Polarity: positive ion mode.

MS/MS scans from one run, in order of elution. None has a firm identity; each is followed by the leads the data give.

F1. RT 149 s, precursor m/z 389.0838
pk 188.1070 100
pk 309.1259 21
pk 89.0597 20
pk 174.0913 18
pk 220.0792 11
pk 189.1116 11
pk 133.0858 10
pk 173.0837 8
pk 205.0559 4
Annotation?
Ion formula probably C17H18NaO9+. This ion alone may not settle the call. Much of the strong signal is not assigned to this ion.

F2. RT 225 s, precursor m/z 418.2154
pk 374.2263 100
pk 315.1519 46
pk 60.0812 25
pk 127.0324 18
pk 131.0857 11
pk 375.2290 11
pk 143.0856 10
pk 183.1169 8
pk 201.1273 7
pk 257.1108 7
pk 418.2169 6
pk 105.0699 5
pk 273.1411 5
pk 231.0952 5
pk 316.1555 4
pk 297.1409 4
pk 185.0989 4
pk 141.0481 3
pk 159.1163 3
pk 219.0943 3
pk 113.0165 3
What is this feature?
Mass differences fit CO2 to 374.2263. Candidate ion formulas, none certain: C22H32N3O3S+ 0.57. If right, neutral C22H31N3O3S, [M+H]+. Under C22H32N3O3S+: fragments: 374.2263 C21H32N3OS+, 315.1519 C18H23N2OS+, 297.1409 C18H21N2S+, 273.1411 C16H21N2S+, 257.1108 C15H17N2S+, 231.0952 C13H15N2S+, 201.1273 C14H17O+, 183.1169 C14H15+, 143.0856 C11H11+, 131.0857 C10H11+, 127.0324 C5H7N2S+, 105.0699 C8H9+, 60.0812 C3H10N+. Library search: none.

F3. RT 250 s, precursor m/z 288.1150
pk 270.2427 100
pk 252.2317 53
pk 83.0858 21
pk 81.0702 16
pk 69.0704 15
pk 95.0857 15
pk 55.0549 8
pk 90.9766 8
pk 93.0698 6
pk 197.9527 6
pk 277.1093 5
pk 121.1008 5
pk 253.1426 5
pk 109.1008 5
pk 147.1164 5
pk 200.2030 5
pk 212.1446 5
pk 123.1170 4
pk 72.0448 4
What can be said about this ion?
Fragments with one fitting formula: 95.0857 C7H11+, 93.0698 C7H9+, 83.0858 C6H11+, 81.0702 C6H9+, 69.0704 C5H9+, 55.0549 C4H7+. Formula: undetermined. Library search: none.

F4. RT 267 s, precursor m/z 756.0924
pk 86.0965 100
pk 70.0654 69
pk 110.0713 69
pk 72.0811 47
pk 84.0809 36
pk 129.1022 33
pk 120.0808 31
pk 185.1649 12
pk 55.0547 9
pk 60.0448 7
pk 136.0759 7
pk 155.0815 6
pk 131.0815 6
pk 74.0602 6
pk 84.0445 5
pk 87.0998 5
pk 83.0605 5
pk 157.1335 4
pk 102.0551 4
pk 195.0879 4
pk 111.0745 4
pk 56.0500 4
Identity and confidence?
Fragments with one fitting formula: 155.0815 C7H11N2O2+, 136.0759 C8H10NO+, 131.0815 C5H11N2O2+, 129.1022 C6H13N2O+, 120.0808 C8H10N+, 110.0713 C5H8N3+, 86.0965 C5H12N+, 84.0809 C5H10N+, 84.0445 C4H6NO+, 74.0602 C3H8NO+, 72.0811 C4H10N+, 70.0654 C4H8N+, 60.0448 C2H6NO+, 55.0547 C4H7+. Possible markers: 120.0808 (phenylalanine immonium), 110.0713 (histidine immonium), 86.0965 (leucine or isoleucine immonium). Formula: undetermined. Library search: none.

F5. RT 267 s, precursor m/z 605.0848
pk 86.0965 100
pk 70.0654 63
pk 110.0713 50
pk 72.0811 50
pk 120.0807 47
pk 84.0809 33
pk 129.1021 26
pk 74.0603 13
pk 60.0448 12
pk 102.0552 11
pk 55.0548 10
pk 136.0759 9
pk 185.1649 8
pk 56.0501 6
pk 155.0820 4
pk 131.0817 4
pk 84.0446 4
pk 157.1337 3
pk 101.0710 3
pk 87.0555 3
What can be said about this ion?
Fragments with one fitting formula: 136.0759 C8H10NO+, 129.1021 C6H13N2O+, 120.0807 C8H10N+, 110.0713 C5H8N3+, 102.0552 C4H8NO2+, 86.0965 C5H12N+, 84.0809 C5H10N+, 74.0603 C3H8NO+, 72.0811 C4H10N+, 70.0654 C4H8N+, 60.0448 C2H6NO+, 56.0501 C3H6N+, 55.0548 C4H7+. Possible markers: 120.0807 (phenylalanine immonium), 110.0713 (histidine immonium), 86.0965 (leucine or isoleucine immonium). Formula: undetermined. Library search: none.

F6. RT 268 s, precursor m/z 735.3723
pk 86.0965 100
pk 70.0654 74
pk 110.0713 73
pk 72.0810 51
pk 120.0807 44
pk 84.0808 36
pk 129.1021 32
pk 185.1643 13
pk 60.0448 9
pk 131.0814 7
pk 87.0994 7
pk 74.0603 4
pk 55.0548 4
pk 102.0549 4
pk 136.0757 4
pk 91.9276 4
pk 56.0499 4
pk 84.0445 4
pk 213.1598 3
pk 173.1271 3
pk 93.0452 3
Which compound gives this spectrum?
Fragments with one fitting formula: 131.0814 C5H11N2O2+, 129.1021 C6H13N2O+, 120.0807 C8H10N+, 110.0713 C5H8N3+, 86.0965 C5H12N+, 84.0808 C5H10N+, 72.0810 C4H10N+, 70.0654 C4H8N+, 60.0448 C2H6NO+. Possible markers: 120.0807 (phenylalanine immonium), 110.0713 (histidine immonium), 86.0965 (leucine or isoleucine immonium). Formula: undetermined. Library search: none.

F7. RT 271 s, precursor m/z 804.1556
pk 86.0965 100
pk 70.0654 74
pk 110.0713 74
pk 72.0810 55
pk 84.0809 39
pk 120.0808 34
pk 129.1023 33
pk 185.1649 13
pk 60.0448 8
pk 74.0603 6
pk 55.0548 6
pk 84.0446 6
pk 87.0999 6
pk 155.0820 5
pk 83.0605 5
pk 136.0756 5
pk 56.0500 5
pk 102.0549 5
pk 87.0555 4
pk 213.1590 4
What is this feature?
Fragments with one fitting formula: 155.0820 C7H11N2O2+, 136.0756 C8H10NO+, 129.1023 C6H13N2O+, 120.0808 C8H10N+, 110.0713 C5H8N3+, 86.0965 C5H12N+, 84.0809 C5H10N+, 84.0446 C4H6NO+, 83.0605 C4H7N2+, 74.0603 C3H8NO+, 72.0810 C4H10N+, 70.0654 C4H8N+, 60.0448 C2H6NO+, 55.0548 C4H7+. Possible markers: 120.0808 (phenylalanine immonium), 110.0713 (histidine immonium), 86.0965 (leucine or isoleucine immonium). Formula: undetermined. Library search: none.

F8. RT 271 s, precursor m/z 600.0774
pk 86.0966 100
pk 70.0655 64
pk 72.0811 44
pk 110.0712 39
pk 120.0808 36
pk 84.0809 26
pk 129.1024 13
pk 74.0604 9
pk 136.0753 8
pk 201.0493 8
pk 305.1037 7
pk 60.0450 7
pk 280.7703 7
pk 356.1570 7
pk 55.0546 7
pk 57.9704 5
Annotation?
Fragments with one fitting formula: 129.1024 C6H13N2O+, 120.0808 C8H10N+, 110.0712 C5H8N3+, 86.0966 C5H12N+, 84.0809 C5H10N+, 74.0604 C3H8NO+, 72.0811 C4H10N+, 70.0655 C4H8N+, 60.0450 C2H6NO+, 55.0546 C4H7+. Possible markers: 120.0808 (phenylalanine immonium), 110.0712 (histidine immonium), 86.0966 (leucine or isoleucine immonium). Formula: undetermined. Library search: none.
